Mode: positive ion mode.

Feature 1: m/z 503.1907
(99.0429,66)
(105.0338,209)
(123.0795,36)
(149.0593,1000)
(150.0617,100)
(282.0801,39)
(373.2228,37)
C26H31O10+; most likely C26H30O10 as [M+H]+. No structure assigned. Confidence 0.77. It comes off at 6.1 min.
Peaks:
- 105.0338: C7H5O+
- 149.0593: C9H9O2+
Structure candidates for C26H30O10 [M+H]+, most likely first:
- O=C(CCC(=O)OCCOCCOC(=O)c1ccccc1)OCCOCCOC(=O)c1ccccc1 (in silico) 15%
- something else 85%

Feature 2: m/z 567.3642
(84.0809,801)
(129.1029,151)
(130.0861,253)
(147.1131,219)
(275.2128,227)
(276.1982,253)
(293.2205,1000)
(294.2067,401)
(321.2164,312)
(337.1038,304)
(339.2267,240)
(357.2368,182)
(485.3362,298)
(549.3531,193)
Losses from the precursor: H2O to 549.3531. By mass alone: 130.0861 C6H12NO2+, 84.0809 C5H10N+. Possible markers: 84.0809 (lysine or pipecolate immonium). It comes off at 6.2 min.

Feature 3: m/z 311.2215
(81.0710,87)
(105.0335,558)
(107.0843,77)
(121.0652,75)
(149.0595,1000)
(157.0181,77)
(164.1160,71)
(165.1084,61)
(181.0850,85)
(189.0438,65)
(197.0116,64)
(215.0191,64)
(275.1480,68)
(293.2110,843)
C18H31O4+; most likely C18H30O4 as [M+H]+. No structure assigned. Confidence 0.85. It comes off at 6.3 min.
Peaks:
- 105.0335: C7H5O+
- 121.0652: C8H9O+
- 149.0595: C9H9O2+
- 181.0850: C10H13O3+
- 293.2110: C18H29O3+ (H2O lost)

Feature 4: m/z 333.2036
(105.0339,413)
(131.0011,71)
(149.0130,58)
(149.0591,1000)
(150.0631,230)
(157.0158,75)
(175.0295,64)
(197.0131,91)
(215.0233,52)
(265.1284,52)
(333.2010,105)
C18H30NaO4+; most likely C18H30O4 as [M+Na]+. No structure assigned. This ion alone may not settle the call. Confidence 0.83. It comes off at 6.3 min.
Peaks:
- 105.0339: C7H5O+
- 149.0591: C9H9O2+
- 333.2010: precursor

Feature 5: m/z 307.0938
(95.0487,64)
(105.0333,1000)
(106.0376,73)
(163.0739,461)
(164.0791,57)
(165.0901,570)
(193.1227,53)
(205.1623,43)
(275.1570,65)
[M+Na]+ of C17H16O4, probably CC(COC(=O)c1ccccc1)OC(=O)c1ccccc1. Likely class: Benzene and substituted derivatives. Confidence 0.73. It comes off at 6.4 min.
Peaks:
- 95.0487: C6H7O+
- 105.0333: C7H5O+ benzoyl
- 165.0901: C10H13O2+
Structure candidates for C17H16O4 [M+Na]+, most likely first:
- CC(COC(=O)c1ccccc1)OC(=O)c1ccccc1 73%
- something else 27%

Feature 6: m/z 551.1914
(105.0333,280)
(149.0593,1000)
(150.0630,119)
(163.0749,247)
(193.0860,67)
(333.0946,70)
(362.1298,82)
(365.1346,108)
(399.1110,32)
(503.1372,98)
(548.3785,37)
C30H31O10+; most likely C30H30O10 as [M+H]+. No structure assigned. Likely class: Benzene and substituted derivatives. This scan alone may not settle the call. Confidence 0.92. It comes off at 6.6 min.
Peaks:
- 105.0333: C7H5O+
- 149.0593: C9H9O2+
- 163.0749: C10H11O2+
- 193.0860: C11H13O3+
Structure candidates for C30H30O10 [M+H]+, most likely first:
- O=C(OCCOCCOC(=O)c1ccccc1C(=O)OCCOCCOC(=O)c1ccccc1)c1ccccc1 (in silico) 19%
- something else 81%

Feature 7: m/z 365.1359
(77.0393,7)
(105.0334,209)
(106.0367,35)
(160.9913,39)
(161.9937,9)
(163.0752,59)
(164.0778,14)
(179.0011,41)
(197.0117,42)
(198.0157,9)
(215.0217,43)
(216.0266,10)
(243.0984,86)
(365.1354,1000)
[M+Na]+ of C20H22O5; best candidate, uncertain: Di(propylene glycol) dibenzoate, CC(COCC(C)OC(=O)c1ccccc1)OC(=O)c1ccccc1. Likely class: Benzene and substituted derivatives. Confidence 0.55. It comes off at 6.7 min.
Peaks:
- 105.0334: C7H5O+
- 163.0752: C10H11O2+
- 243.0984: C13H16NaO3+
- 365.1354: precursor
Structure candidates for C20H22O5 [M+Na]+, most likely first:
- Di(propylene glycol) dibenzoate, CC(COCC(C)OC(=O)c1ccccc1)OC(=O)c1ccccc1 55%
- 2-(2-benzoyloxypropoxy)propyl benzoate, CC(COC(=O)c1ccccc1)OCC(C)OC(=O)c1ccccc1 16%
- 2-(1-benzoyloxypropan-2-yloxy)propyl benzoate, CC(COC(=O)c1ccccc1)OC(C)COC(=O)c1ccccc1 7%
- something else 22%

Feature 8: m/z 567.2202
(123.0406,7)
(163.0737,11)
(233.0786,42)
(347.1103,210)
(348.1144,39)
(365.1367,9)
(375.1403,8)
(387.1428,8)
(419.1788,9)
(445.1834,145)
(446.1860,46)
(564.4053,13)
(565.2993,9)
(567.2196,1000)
C29H36NaO10+; most likely C29H36O10 as [M+Na]+. No structure assigned. Confidence 0.82. It comes off at 6.9 min.
Peaks:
- 163.0737: C8H12NaO2+
- 233.0786: C11H14NaO4+
- 347.1103: C16H20NaO7+
- 445.1834: C22H30NaO8+
- 567.2196: precursor

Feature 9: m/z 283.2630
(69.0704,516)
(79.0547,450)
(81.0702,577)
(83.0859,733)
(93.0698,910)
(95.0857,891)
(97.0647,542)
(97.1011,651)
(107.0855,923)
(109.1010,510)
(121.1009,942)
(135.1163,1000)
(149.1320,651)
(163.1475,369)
C18H35O2+; most likely C18H34O2 as [M+H]+. No structure assigned. Likely class: Fatty Acyls. Confidence 0.86. It comes off at 7.1 min.
Peaks:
- 69.0704: C5H9+
- 79.0547: C6H7+
- 81.0702: C6H9+
- 83.0859: C6H11+
- 93.0698: C7H9+
- 95.0857: C7H11+
- 97.0647: C6H9O+
- 97.1011: C7H13+
- 107.0855: C8H11+
- 109.1010: C8H13+
- 121.1009: C9H13+
- 135.1163: C10H15+
- 149.1320: C11H17+

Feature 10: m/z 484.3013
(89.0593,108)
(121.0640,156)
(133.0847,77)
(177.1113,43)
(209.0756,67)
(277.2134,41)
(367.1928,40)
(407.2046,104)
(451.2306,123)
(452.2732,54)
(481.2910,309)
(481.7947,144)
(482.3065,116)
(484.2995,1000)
Ion formula probably C24H42N3O7+. The call may need more than this one scan. It comes off at 7.4 min.

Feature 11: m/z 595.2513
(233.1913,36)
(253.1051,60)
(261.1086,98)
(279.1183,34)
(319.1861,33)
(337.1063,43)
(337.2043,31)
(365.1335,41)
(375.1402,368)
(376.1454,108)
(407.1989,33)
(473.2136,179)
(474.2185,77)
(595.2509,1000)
Ion formula probably C31H40NaO10+. This scan alone may not settle the call. Confidence 0.78. It comes off at 7.5 min.
Peaks:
- 253.1051: C11H18NaO5+
- 261.1086: C13H18NaO4+
- 337.1063: C20H17O5+
- 375.1402: C18H24NaO7+
- 473.2136: C24H34NaO8+
- 595.2509: precursor

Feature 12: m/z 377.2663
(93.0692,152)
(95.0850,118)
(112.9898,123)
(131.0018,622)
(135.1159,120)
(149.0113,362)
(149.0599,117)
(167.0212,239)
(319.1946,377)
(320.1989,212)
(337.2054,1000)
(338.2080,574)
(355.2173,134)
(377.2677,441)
Composition C21H38NaO4+; not identified further. This ion alone may not settle the call. Much of the strong signal is not assigned to this ion. It comes off at 7.5 min.

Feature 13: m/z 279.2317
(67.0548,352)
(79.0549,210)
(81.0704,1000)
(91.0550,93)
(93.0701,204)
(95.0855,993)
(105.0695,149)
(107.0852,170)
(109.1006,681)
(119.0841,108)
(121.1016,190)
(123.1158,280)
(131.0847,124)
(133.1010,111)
Likely the lipid FA 18:3 (C18H30O2, [M+H]+). Confidence 0.81. It comes off at 7.6 min.
Peaks:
- 67.0548: C5H7+
- 79.0549: C6H7+
- 81.0704: C6H9+
- 91.0550: C7H7+
- 93.0701: C7H9+
- 95.0855: C7H11+
- 105.0695: C8H9+
- 107.0852: C8H11+
- 109.1006: C8H13+
- 121.1016: C9H13+
- 123.1158: C9H15+
- 131.0847: C10H11+
- 133.1010: C10H13+

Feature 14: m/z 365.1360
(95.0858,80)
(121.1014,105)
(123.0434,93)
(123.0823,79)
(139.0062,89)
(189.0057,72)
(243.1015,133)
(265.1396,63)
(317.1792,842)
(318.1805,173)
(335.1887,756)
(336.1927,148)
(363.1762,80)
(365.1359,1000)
By mass alone: 121.1014 C9H13+, 95.0858 C7H11+. It comes off at 7.6 min.

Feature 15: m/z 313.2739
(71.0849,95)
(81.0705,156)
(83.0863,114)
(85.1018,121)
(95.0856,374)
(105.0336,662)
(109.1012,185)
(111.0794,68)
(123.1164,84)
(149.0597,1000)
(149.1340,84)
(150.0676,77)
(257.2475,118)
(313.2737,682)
Composition C19H37O3+; not identified further. It comes off at 7.7 min.

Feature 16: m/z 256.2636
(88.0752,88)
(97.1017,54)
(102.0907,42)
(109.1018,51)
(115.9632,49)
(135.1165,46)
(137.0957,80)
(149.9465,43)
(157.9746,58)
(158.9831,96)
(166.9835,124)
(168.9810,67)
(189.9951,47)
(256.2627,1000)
Composition C16H34NO+; not identified further. This scan alone may not settle the call. It comes off at 7.8 min.

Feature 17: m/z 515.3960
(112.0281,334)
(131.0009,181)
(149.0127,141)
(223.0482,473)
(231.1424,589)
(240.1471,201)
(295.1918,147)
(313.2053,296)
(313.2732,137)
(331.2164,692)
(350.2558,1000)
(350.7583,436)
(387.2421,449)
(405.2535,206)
Unassigned. It comes off at 7.8 min.

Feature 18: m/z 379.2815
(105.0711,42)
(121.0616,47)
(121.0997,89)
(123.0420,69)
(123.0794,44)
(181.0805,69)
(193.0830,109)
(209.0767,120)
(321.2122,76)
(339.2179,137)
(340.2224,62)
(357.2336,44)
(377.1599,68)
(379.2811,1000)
Composition C21H40NaO4+; not identified further. This ion alone may not settle the call. It comes off at 8.0 min.

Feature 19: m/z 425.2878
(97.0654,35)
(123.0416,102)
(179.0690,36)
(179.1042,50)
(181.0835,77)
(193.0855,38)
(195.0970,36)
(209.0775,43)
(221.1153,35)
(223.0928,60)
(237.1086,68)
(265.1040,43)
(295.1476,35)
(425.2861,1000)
Not annotated. It comes off at 8.1 min.

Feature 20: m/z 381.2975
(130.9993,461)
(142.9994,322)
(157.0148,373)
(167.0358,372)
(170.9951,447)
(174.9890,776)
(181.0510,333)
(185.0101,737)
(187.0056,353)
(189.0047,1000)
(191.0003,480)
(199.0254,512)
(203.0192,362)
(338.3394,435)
Ion formula probably C21H42NaO4+. This ion alone may not settle the call. Much of the strong signal is not assigned to this ion. It comes off at 8.4 min.

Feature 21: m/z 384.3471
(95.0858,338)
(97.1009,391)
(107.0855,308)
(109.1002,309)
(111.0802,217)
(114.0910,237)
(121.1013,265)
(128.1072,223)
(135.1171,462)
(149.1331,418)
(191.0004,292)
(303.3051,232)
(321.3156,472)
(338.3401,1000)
C23H46NO3+; most likely C23H45NO3 as [M+H]+. No structure assigned. Confidence 0.82. It comes off at 8.5 min.
Peaks:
- 95.0858: C7H11+
- 97.1009: C7H13+
- 107.0855: C8H11+
- 109.1002: C8H13+
- 111.0802: C7H11O+
- 114.0910: C6H12NO+
- 121.1013: C9H13+
- 128.1072: C7H14NO+
- 135.1171: C10H15+
- 149.1331: C11H17+
- 303.3051: C22H39+ (CH7NO3 lost)
- 321.3156: C22H41O+ (CH5NO2 lost)
Structure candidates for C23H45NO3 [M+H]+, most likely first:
- 23-amino-23-oxotricosanoic acid, NC(=O)CCCCCCCCCCCCCCCCCCCCCC(=O)O 10%
- N-Stearoyl valine, CCCCCCCCCCCCCCCCCC(=O)NC(C(=O)O)C(C)C 4%
- something else 86%

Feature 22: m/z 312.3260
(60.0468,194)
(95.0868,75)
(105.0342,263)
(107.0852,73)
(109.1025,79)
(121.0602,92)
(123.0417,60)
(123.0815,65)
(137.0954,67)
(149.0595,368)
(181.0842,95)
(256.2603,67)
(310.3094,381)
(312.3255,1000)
Ion formula probably C20H42NO+. This scan alone may not settle the call. It comes off at 9.0 min.

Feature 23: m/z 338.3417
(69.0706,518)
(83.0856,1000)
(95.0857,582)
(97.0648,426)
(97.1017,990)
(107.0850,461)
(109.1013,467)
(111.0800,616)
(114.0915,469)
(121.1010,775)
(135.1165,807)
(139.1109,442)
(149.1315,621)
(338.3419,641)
C22H44NO+; most likely C22H43NO as [M+H]+. No structure assigned. Likely class: Fatty Acyls. Confidence 0.95. It comes off at 9.2 min.
Peaks:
- 69.0706: C5H9+
- 83.0856: C6H11+
- 95.0857: C7H11+
- 97.0648: C6H9O+
- 97.1017: C7H13+
- 107.0850: C8H11+
- 109.1013: C8H13+
- 111.0800: C7H11O+
- 114.0915: C6H12NO+
- 121.1010: C9H13+
- 135.1165: C10H15+
- 139.1109: C9H15O+
- 149.1315: C11H17+
- 338.3419: precursor

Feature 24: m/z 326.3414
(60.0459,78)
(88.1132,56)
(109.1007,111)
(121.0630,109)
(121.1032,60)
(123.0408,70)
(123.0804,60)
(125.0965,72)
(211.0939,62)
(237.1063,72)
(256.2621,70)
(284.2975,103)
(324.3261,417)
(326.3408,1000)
Ion formula probably C21H44NO+. This scan alone may not settle the call. It comes off at 9.3 min.

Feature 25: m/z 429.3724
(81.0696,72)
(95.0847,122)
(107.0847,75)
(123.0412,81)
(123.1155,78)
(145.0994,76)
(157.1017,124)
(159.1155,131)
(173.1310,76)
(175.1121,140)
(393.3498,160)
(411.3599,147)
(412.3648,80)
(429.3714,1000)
Composition C29H49O2+; not identified further. This scan alone may not settle the call. It comes off at 9.3 min.

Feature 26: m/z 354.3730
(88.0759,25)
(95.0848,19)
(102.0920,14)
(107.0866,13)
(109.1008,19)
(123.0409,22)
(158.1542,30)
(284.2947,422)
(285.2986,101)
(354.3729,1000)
C23H48NO+; most likely C23H47NO as [M+H]+. No structure assigned. Likely class: Fatty Acyls. Confidence 0.97. It comes off at 9.5 min.
Peaks:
- 88.0759: C4H10NO+
- 95.0848: C7H11+
- 109.1008: C8H13+
- 158.1542: C9H20NO+
- 284.2947: C18H38NO+ (C5H10 lost)
- 354.3729: precursor
Structure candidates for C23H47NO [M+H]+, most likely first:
- amylamine-C18:0, CCCCCCCCCCCCCCCCCC(=O)NCCCCC 30%
- N-(3-methylbutyl)octadecanamide, CCCCCCCCCCCCCCCCCC(=O)NCCC(C)C 14%
- CCCCCNC(=O)CCCCCCCCCCCCCCC(C)C (in silico) 5%
- CCCCCCCCCCCCCCCCCC(=O)NCC(C)CC (in silico) 4%
- something else 47%

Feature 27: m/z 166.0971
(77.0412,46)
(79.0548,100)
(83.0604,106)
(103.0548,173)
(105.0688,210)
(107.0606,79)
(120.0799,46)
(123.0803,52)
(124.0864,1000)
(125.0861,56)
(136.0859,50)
Ion formula probably C8H12N3O+. Confidence 0.63. It comes off at 9.5 min.
Peaks:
- 79.0548: C6H7+ (C2H5N3O lost)
- 83.0604: C4H7N2+ (C4H5NO lost)
- 107.0606: C6H7N2+ (C2H5NO lost)
- 124.0864: C6H10N3+ (C2H2O lost)
- 136.0859: C7H10N3+ (CH2O lost)

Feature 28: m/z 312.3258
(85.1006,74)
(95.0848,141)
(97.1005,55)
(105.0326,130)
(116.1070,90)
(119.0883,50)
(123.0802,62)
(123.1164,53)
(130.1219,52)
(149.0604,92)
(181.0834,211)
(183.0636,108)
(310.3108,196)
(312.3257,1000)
Ion formula probably C20H42NO+. This scan alone may not settle the call. It comes off at 9.6 min.

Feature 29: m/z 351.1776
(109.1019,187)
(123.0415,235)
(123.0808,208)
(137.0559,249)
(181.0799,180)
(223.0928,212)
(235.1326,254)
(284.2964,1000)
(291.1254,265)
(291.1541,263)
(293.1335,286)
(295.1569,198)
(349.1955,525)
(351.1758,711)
Ion formula probably C17H28NaO6+. The call may need more than this one scan. It comes off at 9.6 min.

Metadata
Organism: Homo sapiens
Mass spectrometer: maXis
Preparation in this study: Stool swabs extracted in 1:9 water:ethanol overnight at -20 C; milk extracted with methanol (1:4), resuspended in 1:1 methanol:water. C18 UHPLC, Bruker maXis HD qToF, positive mode MS/MS.
Method: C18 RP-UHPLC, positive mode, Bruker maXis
Material: infant stool
Clinical group: preterm infant
Title: CMI - IPH - The Association Between Milk Feedings in the Preterm Population
Accession: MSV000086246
